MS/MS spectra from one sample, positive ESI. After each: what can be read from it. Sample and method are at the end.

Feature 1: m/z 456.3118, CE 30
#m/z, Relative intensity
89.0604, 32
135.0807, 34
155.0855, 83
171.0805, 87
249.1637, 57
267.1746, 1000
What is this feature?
Best ion formula, uncertain: C28H42NO4+.

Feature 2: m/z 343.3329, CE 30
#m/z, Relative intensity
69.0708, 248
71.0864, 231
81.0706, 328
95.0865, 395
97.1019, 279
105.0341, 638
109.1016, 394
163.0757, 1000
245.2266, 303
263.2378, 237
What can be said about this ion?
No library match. Tentative formulas, best first: C20H43N2O2+, score 0.51. Top candidate: [M+H]+ of C20H42N2O2. If C20H43N2O2+: fragments: 109.1016 C8H13+, 97.1019 C7H13+, 95.0865 C7H11+, 81.0706 C6H9+, 71.0864 C5H11+, 69.0708 C5H9+.

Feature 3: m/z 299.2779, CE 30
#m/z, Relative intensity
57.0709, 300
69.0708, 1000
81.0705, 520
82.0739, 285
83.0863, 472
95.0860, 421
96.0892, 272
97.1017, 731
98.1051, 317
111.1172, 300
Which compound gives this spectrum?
Ion formula C18H36NO2+; adduct and structure open. The selected precursor is its M+1 isotope peak.

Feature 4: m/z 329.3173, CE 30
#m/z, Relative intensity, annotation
69.0709, 386, C5H9+
81.0707, 512, C6H9+
83.0864, 434, C6H11+
95.0864, 563, C7H11+
97.1020, 373, C7H13+
98.9849, 1000, 
109.1018, 618, C8H13+
173.1179, 315, 
245.2271, 561, 
263.2371, 367, 
What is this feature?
Best ion formula, uncertain: C19H41N2O2+. This spectrum alone may not be enough to confirm it.

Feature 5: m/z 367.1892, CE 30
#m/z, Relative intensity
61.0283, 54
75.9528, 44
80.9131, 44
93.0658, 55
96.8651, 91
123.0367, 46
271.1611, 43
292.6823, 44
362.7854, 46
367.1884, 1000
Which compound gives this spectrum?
Best ion formula, uncertain: C21H28NaO4+.

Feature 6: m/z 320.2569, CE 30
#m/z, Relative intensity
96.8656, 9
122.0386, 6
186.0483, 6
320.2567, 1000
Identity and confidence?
Ion formula C18H35NNaO2+; adduct and structure open. Another ion of the same compound would help confirm this.

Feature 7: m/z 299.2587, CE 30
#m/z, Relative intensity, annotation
57.0709, 811, C4H9+
69.0709, 832, C5H9+
71.0865, 767, C5H11+
81.0708, 927, C6H9+
83.0864, 974, C6H11+
95.0863, 1000, C7H11+
96.0896, 566, 
97.1020, 812, C7H13+
109.1019, 608, C8H13+
246.2303, 857, 
Best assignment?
Likely formula C18H34O3 ([M+H]+, ion C18H35O3+). Likely class: Fatty Acyls.

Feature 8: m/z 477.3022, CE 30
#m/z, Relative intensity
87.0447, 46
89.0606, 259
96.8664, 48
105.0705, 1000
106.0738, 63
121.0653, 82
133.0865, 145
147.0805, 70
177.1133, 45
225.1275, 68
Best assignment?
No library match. Formula: undetermined. By mass alone: 133.0865 C6H13O3+, 121.0653 C8H9O+, 105.0705 C8H9+, 89.0606 C4H9O2+. Often a marker: 89.0606 (polyethylene glycol unit); isomers are possible.
